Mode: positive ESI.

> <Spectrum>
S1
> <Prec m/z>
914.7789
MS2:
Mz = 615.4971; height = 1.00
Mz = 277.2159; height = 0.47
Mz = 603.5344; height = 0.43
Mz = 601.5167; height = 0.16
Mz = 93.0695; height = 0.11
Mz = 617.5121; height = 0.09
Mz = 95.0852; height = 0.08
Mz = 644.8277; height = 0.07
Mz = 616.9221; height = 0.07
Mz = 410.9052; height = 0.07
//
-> Ion formula probably C57H104NO7+. tR 10.8 min. Collision energy 35.
Peak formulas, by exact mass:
m/z 617.5121 C39H69O5+
m/z 615.4971 C39H67O5+
m/z 603.5344 C39H71O4+
m/z 601.5167 C39H69O4+
m/z 277.2159 C18H29O2+
m/z 95.0852 C7H11+
m/z 93.0695 C7H9+

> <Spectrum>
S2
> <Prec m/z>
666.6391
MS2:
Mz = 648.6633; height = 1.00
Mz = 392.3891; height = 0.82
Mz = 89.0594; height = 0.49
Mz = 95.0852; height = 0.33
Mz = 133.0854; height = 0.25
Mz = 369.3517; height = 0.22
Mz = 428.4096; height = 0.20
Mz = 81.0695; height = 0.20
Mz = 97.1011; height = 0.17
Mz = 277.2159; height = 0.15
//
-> Fragments with one fitting formula: 97.1011 C7H13+, 95.0852 C7H11+, 89.0594 C4H9O2+, 81.0695 C6H9+. No formula scored well. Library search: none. The spectrum may be mixed. tR 10.8 min. Collision energy 35.

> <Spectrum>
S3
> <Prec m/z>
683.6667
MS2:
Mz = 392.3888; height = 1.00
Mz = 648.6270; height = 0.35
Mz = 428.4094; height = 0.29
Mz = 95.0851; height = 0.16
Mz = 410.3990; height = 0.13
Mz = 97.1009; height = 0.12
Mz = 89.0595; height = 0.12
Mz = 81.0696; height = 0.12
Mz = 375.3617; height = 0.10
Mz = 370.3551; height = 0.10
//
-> Losses from the precursor: H2O + NH3 to 648.6270. Fragments with one fitting formula: 97.1009 C7H13+, 95.0851 C7H11+, 89.0595 C4H9O2+, 81.0696 C6H9+. Tentative formulas, best first: C42H87N2O4+ 0.13. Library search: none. tR 10.9 min. Collision energy 35.

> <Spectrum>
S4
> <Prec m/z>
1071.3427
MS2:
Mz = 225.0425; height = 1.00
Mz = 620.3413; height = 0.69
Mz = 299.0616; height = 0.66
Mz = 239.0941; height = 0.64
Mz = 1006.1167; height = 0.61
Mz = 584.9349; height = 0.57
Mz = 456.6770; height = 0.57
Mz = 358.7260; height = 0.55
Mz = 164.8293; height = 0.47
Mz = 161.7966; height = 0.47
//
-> Likely siloxane background ion. This scan alone may not settle the call. Estimated probability 0.93. tR 11.1 min. Collision energy 35.

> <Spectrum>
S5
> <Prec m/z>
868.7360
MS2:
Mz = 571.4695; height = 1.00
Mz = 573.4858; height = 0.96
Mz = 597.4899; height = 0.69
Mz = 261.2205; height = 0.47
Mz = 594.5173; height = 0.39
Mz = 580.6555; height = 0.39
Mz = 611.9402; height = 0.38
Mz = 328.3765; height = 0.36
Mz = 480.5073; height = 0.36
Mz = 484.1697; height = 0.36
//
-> Ion formula C55H98NO6+; adduct and structure open. tR 11.2 min. Collision energy 35.

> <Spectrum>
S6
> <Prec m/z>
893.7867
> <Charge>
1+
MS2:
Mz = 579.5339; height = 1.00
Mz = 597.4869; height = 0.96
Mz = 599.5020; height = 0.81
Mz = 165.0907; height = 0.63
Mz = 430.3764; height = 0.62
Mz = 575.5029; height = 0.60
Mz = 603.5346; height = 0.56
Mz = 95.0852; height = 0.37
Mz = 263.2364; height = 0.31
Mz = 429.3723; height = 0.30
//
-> Fragments with one fitting formula: 165.0907 C10H13O2+, 95.0852 C7H11+. No formula scored well. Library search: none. tR 11.3 min. Collision energy 35.

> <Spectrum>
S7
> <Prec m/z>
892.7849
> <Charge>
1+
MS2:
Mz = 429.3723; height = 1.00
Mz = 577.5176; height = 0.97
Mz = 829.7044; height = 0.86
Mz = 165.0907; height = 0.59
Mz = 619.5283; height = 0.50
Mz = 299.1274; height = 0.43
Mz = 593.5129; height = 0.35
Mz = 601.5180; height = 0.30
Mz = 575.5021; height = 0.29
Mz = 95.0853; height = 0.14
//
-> Ion formula probably C55H104NO7+. tR 11.5 min. Collision energy 35.

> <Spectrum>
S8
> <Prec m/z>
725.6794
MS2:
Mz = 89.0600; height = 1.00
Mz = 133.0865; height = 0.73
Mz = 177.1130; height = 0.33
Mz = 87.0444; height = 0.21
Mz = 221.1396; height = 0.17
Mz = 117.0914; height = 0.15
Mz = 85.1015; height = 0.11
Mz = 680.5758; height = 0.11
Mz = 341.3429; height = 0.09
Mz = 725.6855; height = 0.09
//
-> Fragments with one fitting formula: 89.0600 C4H9O2+, 87.0444 C4H7O2+, 85.1015 C6H13+. No formula scored well. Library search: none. The spectrum may be mixed. tR 11.6 min. Collision energy 35.

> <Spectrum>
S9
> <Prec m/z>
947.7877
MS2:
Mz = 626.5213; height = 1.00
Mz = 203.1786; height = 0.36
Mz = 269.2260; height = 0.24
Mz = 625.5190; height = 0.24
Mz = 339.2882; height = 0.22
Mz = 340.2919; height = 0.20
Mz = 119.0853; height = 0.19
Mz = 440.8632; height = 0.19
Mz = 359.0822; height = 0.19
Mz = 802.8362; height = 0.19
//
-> Ion formula C61H104NO6+; adduct and structure open. What was isolated is the M+1 isotope of that ion. tR 11.7 min. Collision energy 35.

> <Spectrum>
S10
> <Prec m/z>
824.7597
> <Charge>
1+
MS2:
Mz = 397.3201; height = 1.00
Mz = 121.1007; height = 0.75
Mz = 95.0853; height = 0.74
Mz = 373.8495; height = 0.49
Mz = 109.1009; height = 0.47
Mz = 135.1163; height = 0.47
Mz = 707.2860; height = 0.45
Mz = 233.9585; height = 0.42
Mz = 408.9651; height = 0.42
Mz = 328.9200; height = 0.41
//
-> Ion formula probably C51H100NO6+. What was isolated is the M+2 isotope of that ion. tR 11.8 min. Collision energy 35.

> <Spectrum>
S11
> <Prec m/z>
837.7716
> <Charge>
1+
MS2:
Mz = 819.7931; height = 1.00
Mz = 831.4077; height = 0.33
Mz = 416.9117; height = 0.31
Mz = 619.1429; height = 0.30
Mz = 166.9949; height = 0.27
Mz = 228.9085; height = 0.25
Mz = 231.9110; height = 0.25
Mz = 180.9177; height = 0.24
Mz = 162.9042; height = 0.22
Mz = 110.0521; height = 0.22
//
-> Ion formula probably C52H102NO6+. What was isolated is the M+1 isotope of that ion. tR 12.0 min. Collision energy 35.

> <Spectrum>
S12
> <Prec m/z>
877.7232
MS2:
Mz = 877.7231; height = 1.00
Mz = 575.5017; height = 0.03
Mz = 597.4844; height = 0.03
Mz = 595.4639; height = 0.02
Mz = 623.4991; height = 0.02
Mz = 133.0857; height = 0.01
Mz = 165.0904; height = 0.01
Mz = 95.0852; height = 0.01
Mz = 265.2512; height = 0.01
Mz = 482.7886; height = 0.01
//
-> Likely formula C55H98O6 ([M+Na]+, ion C55H98NaO6+). Class: Glycerolipids. This scan alone may not settle the call. Estimated probability 0.92. tR 12.0 min. Collision energy 35.
Peak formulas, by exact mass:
m/z 877.7231 precursor
m/z 575.5017 C37H67O4+
m/z 265.2512 C18H33O+
m/z 165.0904 C10H13O2+
m/z 95.0852 C7H11+

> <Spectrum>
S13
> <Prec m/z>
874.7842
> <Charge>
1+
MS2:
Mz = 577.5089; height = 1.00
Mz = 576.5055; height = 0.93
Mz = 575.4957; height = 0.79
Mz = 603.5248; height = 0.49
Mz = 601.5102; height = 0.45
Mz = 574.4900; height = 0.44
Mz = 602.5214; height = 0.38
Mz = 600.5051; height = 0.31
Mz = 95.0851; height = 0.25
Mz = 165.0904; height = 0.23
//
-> Ion formula probably C55H104NO6+. This scan alone may not settle the call. tR 12.0 min. Collision energy 35.

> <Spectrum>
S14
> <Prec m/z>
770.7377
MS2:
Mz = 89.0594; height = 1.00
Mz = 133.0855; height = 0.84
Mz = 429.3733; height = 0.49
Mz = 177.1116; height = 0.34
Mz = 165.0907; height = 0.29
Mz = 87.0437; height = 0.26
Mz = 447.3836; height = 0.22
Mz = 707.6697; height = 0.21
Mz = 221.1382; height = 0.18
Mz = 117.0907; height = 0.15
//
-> Fragments with one fitting formula: 165.0907 C10H13O2+, 117.0907 C6H13O2+, 89.0594 C4H9O2+, 87.0437 C4H7O2+. No formula scored well. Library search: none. The spectrum may be mixed. tR 12.1 min. Collision energy 35.

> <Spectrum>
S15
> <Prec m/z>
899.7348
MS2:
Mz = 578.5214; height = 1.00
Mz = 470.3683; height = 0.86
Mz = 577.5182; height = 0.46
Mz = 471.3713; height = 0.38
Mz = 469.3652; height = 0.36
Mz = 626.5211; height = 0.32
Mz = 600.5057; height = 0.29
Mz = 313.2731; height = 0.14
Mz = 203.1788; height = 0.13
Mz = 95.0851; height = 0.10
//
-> Fragments with one fitting formula: 95.0851 C7H11+. No formula scored well. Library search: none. The spectrum may be mixed. tR 12.3 min. Collision energy 35.

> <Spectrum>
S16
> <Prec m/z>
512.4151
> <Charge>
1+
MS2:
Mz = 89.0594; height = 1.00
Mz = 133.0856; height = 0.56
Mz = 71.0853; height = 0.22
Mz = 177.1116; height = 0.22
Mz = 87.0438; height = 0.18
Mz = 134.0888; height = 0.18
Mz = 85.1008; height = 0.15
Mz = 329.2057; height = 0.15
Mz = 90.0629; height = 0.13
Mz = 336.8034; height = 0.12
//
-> [M+NH4]+ of C26H54O8; a weak lead is Dodecylheptaglycol, CCCCCCCCCCCCOCCOCCOCCOCCOCCOCCOCCO or something close to it. Class: Organooxygen compounds. Estimated probability 0.51. tR 12.4 min. Collision energy 35.
Ranked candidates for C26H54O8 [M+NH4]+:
Dodecylheptaglycol, CCCCCCCCCCCCOCCOCCOCCOCCOCCOCCOCCO 0.37
other 0.63
Peak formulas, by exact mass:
m/z 177.1116 C8H17O4+
m/z 89.0594 C4H9O2+
m/z 87.0438 C4H7O2+
m/z 85.1008 C6H13+
m/z 71.0853 C5H11+

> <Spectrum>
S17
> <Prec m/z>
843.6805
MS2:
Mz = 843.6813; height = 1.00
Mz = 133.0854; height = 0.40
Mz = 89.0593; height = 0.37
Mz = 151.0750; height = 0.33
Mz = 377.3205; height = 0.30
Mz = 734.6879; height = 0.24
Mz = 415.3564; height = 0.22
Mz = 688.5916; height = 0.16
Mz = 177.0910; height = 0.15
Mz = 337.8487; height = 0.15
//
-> Ion formula probably C51H96KO6+. The spectrum may be mixed. tR 12.4 min. Collision energy 35.
Peak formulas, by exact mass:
m/z 843.6813 precursor
m/z 415.3564 C28H47O2+
m/z 377.3205 C28H41+
m/z 177.0910 C11H13O2+
m/z 151.0750 C9H11O2+

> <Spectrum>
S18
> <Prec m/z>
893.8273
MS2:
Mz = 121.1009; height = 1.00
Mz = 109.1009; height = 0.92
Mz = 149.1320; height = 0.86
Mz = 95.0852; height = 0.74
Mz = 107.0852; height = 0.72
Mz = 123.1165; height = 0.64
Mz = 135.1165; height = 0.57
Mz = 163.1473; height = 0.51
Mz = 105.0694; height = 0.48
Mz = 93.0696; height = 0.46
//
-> Fragments with one fitting formula: 163.1473 C12H19+, 149.1320 C11H17+, 135.1165 C10H15+, 123.1165 C9H15+, 121.1009 C9H13+, 109.1009 C8H13+, 107.0852 C8H11+, 105.0694 C8H9+, 95.0852 C7H11+, 93.0696 C7H9+. No formula scored well. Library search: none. tR 12.5 min. Collision energy 35.

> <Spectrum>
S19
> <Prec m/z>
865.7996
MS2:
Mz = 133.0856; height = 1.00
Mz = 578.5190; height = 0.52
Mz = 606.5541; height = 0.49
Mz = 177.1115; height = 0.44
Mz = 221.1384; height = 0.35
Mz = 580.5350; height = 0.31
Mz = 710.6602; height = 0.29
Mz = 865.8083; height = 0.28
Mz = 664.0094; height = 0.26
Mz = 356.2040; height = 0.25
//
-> Ion formula probably C54H106NO6+. What was isolated is the M+1 isotope of that ion. The spectrum may be mixed. tR 12.8 min. Collision energy 35.

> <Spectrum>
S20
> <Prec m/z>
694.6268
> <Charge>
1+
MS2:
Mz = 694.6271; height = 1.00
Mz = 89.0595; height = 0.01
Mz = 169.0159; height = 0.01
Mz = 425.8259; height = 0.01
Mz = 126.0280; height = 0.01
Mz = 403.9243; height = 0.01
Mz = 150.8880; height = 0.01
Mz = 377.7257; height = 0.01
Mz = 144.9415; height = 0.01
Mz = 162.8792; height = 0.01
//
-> Likely inorganic or metal-containing ion. Estimated probability 0.65. tR 13.0 min. Collision energy 35.

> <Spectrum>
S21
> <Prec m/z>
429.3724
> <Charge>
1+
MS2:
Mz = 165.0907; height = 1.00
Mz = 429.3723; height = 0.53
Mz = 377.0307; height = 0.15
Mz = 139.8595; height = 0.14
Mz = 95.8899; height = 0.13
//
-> Ion formula probably C29H49O2+. Estimated probability 0.68. tR 13.2 min. Collision energy 35.
Peak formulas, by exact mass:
m/z 429.3723 precursor
m/z 165.0907 C10H13O2+

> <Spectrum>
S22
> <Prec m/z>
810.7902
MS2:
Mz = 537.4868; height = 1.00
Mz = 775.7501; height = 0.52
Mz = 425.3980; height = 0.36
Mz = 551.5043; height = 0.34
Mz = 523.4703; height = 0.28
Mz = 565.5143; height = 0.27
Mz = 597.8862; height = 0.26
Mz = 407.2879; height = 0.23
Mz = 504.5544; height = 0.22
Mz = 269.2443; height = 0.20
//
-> Ion formula C51H104NO5+; adduct and structure open. Some main peaks are unassigned, so the spectrum may be mixed. tR 13.2 min. Collision energy 35.

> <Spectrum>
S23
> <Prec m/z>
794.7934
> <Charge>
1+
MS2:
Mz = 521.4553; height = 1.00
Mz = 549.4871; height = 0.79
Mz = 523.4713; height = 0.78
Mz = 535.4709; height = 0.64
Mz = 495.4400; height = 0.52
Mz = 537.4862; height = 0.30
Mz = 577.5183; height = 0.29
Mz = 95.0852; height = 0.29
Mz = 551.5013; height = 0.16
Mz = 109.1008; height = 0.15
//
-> Fragments with one fitting formula: 109.1008 C8H13+, 95.0852 C7H11+. No formula scored well. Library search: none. tR 13.3 min. Collision energy 35.

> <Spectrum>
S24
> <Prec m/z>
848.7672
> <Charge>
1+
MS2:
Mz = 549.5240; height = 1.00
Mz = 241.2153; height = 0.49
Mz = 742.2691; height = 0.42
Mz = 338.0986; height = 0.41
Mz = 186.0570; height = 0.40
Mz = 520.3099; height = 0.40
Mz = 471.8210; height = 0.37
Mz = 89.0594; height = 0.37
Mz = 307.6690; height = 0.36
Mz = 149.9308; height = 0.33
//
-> Ion formula probably C53H102NO6+. tR 13.3 min. Collision energy 35.

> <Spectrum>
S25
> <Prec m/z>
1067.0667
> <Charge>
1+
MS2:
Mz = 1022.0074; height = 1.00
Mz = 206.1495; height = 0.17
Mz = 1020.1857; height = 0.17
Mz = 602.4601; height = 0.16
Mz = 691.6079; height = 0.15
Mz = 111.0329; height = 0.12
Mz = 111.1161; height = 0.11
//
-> Losses from the precursor: C2H7N to 1022.0074. Fragments with one fitting formula: 111.1161 C8H15+. No formula scored well. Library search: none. tR 13.4 min. Collision energy 35.

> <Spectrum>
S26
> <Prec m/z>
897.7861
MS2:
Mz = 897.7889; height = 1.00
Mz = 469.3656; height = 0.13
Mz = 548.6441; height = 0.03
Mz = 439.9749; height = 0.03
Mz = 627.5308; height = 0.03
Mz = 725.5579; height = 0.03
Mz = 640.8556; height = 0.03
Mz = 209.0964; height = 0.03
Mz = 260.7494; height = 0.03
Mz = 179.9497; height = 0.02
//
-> Ion formula C56H106NaO6+; adduct and structure open. This ion alone may not settle the call. tR 13.5 min. Collision energy 35.

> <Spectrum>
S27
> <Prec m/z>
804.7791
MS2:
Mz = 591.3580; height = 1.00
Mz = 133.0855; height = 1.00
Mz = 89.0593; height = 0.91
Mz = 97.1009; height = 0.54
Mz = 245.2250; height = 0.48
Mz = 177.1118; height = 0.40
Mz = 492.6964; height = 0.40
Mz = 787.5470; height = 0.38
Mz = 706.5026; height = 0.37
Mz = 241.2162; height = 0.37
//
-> Fragments with one fitting formula: 97.1009 C7H13+, 89.0593 C4H9O2+. No formula scored well. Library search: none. The spectrum may be mixed. tR 13.6 min. Collision energy 35.

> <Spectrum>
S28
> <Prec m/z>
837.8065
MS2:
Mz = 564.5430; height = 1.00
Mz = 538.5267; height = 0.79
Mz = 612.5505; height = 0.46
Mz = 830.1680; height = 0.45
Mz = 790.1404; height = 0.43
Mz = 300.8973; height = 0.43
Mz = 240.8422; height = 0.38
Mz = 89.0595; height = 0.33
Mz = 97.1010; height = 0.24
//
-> Ion formula probably C53H106NO5+. What was isolated is the M+1 isotope of that ion. tR 13.7 min. Collision energy 35.

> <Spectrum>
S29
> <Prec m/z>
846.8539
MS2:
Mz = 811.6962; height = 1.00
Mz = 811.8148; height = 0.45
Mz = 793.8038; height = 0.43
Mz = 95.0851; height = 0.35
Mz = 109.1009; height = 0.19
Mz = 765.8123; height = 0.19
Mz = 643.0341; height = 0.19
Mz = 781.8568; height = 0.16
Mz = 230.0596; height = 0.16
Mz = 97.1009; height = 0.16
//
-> Ion formula probably C56H110NO3+. What was isolated is the M+2 isotope of that ion. tR 13.8 min. Collision energy 35.

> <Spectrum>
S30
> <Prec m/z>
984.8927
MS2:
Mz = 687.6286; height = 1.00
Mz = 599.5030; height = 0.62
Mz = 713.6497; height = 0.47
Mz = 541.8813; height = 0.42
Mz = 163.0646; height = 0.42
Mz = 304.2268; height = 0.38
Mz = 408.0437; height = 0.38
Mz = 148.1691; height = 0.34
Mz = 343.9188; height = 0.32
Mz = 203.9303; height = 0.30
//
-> Ion formula C63H118NO6+; adduct and structure open. tR 13.9 min. Collision energy 35.

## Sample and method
Organism or sample type: Homo sapiens
Instrument: Obitrap ID-X Tribrid
Method: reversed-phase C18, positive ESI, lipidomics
Time: 219 days post-mortem
Decomposition stage: Skeletonised
Material: tibial bone
Clinical group: deceased body donor
Title: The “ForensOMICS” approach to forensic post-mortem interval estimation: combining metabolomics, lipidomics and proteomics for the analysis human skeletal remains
